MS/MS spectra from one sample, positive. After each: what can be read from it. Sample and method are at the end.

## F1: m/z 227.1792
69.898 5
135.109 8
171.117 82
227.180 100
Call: Best ion formula, uncertain: C17H23+. Retention time: 298 s.
Peak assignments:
- 227.180 C17H23+ (precursor)
- 171.117 C13H15+

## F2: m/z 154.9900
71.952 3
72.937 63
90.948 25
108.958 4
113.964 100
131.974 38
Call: Likely inorganic or metal-containing ion. Retention time: 304 s.

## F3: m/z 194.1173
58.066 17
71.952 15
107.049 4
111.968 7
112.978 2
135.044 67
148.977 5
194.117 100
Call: Ion C11H16NO2+, likely [M]+ of C11H16NO2; structure open. Retention time: 304 s.
Peak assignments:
- 194.117 C11H16NO2+ (precursor)
- 135.044 C8H7O2+
- 107.049 C7H7O+
- 58.066 C3H8N+
Candidates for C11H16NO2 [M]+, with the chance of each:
- (4-carboxyphenyl)methyl-trimethylazanium, C[N+](C)(C)Cc1ccc(C(=O)O)cc1 (48%)
- (3-carboxyphenyl)methyl-trimethylazanium, C[N+](C)(C)Cc1cccc(C(=O)O)c1 (3%)
- something else (49%)

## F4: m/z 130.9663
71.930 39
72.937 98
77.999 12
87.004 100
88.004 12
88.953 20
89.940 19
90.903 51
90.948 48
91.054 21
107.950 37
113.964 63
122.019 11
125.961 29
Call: Likely inorganic or metal-containing ion. Retention time: 306 s.

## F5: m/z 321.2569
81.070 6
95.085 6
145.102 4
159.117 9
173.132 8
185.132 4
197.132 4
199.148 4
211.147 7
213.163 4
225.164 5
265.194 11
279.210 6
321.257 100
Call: Best ion formula, uncertain: C24H33+. A better scan would help confirm this. Retention time: 308 s.
Peak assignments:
- 321.257 C24H33+ (precursor)
- 279.210 C21H27+
- 265.194 C20H25+
- 225.164 C17H21+
- 213.163 C16H21+
- 211.147 C16H19+
- 199.148 C15H19+
- 197.132 C15H17+
- 185.132 C14H17+
- 173.132 C13H17+
- 159.117 C12H15+
- 145.102 C11H13+
- 95.085 C7H11+
- 81.070 C6H9+
Candidates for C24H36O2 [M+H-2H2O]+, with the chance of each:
- CC12CCC(O)CC1=CC(O)C1C2CCC2(C)C(C3=CCCC3)CCC12 (26%)
- CC#CC(C)(O)C1CCC2C3CC=C4CC(O)CCC4(C)C3CCC21C (5%)
- CC12CCC(C3=CCCC3)CC1=CC(O)C1C2CCC2(C)C(O)CCC12 (5%)
- C=CCC1(O)CC2C3CC=C4CC(O)CCC4(C)C3CCC2(C)C1=CC (3%)
- something else (61%)

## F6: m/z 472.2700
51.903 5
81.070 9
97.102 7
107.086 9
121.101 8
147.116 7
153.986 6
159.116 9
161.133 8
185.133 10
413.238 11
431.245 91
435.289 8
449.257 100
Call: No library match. No confident formula. Low-mass fragments fit 159.116 C12H15+, 147.116 C11H15+, 121.101 C9H13+, 107.086 C8H11+, 97.102 C7H13+, 81.070 C6H9+. Retention time: 309 s.

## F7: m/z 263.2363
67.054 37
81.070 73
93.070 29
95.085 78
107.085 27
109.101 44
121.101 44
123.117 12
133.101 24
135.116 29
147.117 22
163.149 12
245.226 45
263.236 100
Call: Composition C18H31O+; not identified further. Class: Fatty Acyls. Retention time: 311 s.
Peak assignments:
- 263.236 C18H31O+ (precursor)
- 245.226 C18H29+
- 163.149 C12H19+
- 147.117 C11H15+
- 135.116 C10H15+
- 133.101 C10H13+
- 123.117 C9H15+
- 121.101 C9H13+
- 109.101 C8H13+
- 107.085 C8H11+
- 95.085 C7H11+
- 93.070 C7H9+
- 81.070 C6H9+
- 67.054 C5H7+

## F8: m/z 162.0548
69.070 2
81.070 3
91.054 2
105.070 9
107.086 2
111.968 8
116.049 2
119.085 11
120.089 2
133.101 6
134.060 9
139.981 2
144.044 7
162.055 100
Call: Ion C9H8NO2+, likely [M+H]+ of C9H7NO2; structure open. Retention time: 313 s.

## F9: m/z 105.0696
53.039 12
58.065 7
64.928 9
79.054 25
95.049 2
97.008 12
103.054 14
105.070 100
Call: Composition C8H9+; not identified further. Retention time: 315 s.

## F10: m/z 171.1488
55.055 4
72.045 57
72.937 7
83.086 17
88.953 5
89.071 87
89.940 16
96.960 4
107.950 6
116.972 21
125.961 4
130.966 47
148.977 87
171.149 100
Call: [M+H]+ of C9H18N2O; best candidate, uncertain: 3-Cyclohexyl-1,1-dimethylurea, CN(C)C(=O)NC1CCCCC1. Retention time: 315 s.

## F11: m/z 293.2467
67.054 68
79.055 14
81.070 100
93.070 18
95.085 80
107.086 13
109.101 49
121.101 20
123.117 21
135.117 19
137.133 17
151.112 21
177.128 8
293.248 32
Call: A weak lead: FA 18:3 methyl ester, C19H32O2, [M+H]+. Retention time: 317 s.
Peak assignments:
- 293.248 C19H33O2+ (precursor)
- 177.128 C12H17O+
- 151.112 C10H15O+
- 137.133 C10H17+
- 135.117 C10H15+
- 123.117 C9H15+
- 121.101 C9H13+
- 109.101 C8H13+
- 107.086 C8H11+
- 95.085 C7H11+
- 93.070 C7H9+
- 81.070 C6H9+
- 79.055 C6H7+
- 67.054 C5H7+

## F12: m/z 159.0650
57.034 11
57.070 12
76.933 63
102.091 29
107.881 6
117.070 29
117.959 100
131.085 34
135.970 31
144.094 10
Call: Likely inorganic or metal-containing ion. A better scan would help confirm this. Retention time: 318 s.

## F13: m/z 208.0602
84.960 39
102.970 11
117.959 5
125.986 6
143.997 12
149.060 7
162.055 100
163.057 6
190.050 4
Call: Ion C10H10NO4+, likely [M+H]+ of C10H9NO4; structure open. A better scan would help confirm this. Retention time: 318 s.
Peak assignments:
- 190.050 C10H8NO3+
- 162.055 C9H8NO2+
- 149.060 C9H9O2+
Candidates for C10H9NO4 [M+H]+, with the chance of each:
- 2-(6-hydroxy-2-oxo-1,3-dihydroindol-3-yl)acetic acid, O=C(O)CC1C(=O)Nc2cc(O)ccc21 (8%)
- 2-(7-hydroxy-2-oxo-1,3-dihydroindol-3-yl)acetic acid, O=C(O)CC1C(=O)Nc2c(O)cccc21 (5%)
- 2-(5-hydroxy-2-oxo-1,3-dihydroindol-3-yl)acetic acid, O=C(O)CC1C(=O)Nc2ccc(O)cc21 (in silico) (4%)
- 2-(5,6-dihydroxy-1H-indol-3-yl)acetic acid, O=C(O)Cc1c[nH]c2cc(O)c(O)cc12 (3%)
- something else (80%)

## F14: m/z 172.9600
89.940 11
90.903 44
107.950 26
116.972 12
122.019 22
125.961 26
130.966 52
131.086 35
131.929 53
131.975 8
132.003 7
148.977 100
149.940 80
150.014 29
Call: Likely inorganic or metal-containing ion. Retention time: 319 s.

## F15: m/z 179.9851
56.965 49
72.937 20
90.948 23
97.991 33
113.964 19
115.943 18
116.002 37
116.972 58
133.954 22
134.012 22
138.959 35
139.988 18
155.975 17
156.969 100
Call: Likely iron adduct ion: FeC5H6N3O+. Retention time: 319 s.

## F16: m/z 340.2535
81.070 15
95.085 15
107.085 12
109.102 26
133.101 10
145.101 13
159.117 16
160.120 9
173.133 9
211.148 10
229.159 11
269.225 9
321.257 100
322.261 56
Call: Best ion formula, uncertain: C18H36NaO4+. What was isolated is the M+1 isotope of that ion. Retention time: 322 s.

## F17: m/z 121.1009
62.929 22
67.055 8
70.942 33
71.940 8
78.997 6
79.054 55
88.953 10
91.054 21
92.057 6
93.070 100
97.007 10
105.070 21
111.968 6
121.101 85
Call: Composition C9H13+; not identified further. A better scan would help confirm this. Retention time: 323 s.
Peak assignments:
- 121.101 C9H13+ (precursor)
- 105.070 C8H9+
- 93.070 C7H9+
- 91.054 C7H7+
- 79.054 C6H7+
- 67.055 C5H7+

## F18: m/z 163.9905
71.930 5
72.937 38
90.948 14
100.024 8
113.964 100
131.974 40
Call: Likely inorganic or metal-containing ion. Retention time: 328 s.

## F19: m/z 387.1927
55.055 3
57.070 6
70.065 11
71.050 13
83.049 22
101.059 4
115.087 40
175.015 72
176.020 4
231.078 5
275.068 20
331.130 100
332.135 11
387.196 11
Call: Best ion formula, uncertain: C21H27N2O5+. Retention time: 329 s.

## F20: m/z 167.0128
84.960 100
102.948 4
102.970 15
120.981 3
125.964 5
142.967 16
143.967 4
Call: Likely inorganic or metal-containing ion. Retention time: 330 s.

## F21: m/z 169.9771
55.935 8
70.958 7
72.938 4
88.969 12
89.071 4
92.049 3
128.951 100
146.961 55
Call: Likely inorganic or metal-containing ion. Retention time: 332 s.

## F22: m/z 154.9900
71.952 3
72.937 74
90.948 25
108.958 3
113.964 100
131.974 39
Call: Likely inorganic or metal-containing ion. Retention time: 334 s.

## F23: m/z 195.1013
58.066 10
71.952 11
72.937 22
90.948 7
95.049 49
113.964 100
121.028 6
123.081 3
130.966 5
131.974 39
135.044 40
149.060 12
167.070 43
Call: Ion C11H15O3+, likely [M+H]+ of C11H14O3; structure open. Retention time: 334 s.

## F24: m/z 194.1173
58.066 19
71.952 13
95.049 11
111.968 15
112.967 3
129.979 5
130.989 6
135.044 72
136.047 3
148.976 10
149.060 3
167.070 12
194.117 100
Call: Ion C11H16NO2+, likely [M]+ of C11H16NO2; structure open. Retention time: 335 s.
Peak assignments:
- 194.117 C11H16NO2+ (precursor)
- 135.044 C8H7O2+
- 95.049 C6H7O+
- 58.066 C3H8N+
Candidates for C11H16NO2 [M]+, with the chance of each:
- (4-carboxyphenyl)methyl-trimethylazanium, C[N+](C)(C)Cc1ccc(C(=O)O)cc1 (48%)
- (3-carboxyphenyl)methyl-trimethylazanium, C[N+](C)(C)Cc1cccc(C(=O)O)c1 (3%)
- something else (49%)

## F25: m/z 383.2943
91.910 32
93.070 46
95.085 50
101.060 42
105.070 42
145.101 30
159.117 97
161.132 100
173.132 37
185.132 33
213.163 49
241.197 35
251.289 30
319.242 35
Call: Best ion formula, uncertain: C26H39O2+. Class: Steroids and steroid derivatives. Retention time: 336 s.
Peak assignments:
- 319.242 C24H31+
- 213.163 C16H21+
- 185.132 C14H17+
- 173.132 C13H17+
- 161.132 C12H17+
- 159.117 C12H15+
- 145.101 C11H13+
- 105.070 C8H9+
- 101.060 C5H9O2+
- 95.085 C7H11+
- 93.070 C7H9+

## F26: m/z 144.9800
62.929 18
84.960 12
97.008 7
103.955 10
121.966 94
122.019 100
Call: Likely inorganic or metal-containing ion. Retention time: 338 s.

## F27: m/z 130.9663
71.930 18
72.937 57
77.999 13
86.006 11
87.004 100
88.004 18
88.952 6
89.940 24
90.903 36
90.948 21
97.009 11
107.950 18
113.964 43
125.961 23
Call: Likely inorganic or metal-containing ion. Retention time: 342 s.

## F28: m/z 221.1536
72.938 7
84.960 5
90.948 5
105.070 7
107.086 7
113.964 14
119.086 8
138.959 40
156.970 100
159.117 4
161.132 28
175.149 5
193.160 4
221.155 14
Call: Composition C14H21O2+; not identified further. A better scan would help confirm this. Some main peaks are unassigned, so the spectrum may be mixed. Retention time: 344 s.

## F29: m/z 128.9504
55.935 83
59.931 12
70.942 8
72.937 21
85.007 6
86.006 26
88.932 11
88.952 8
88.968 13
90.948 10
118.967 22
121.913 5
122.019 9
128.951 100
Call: Likely inorganic or metal-containing ion. Retention time: 344 s.

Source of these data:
Sample origin: Mus musculus
Instrument: Q Exactive
Study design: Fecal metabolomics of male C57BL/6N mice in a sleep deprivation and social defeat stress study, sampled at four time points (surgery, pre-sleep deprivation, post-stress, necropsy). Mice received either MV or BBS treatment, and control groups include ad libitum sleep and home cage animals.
Strain: C57BL/6N
Treatment: BBS (control)
Material: stool
Latitude and longitude as deposited: 42.06 N, 87.67 W
Time: necropsy
Sleep: sleep deprivation
Method: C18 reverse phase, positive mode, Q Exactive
Extract: methanol-water (1:1)
Project: ONR Primary - Stool
MassIVE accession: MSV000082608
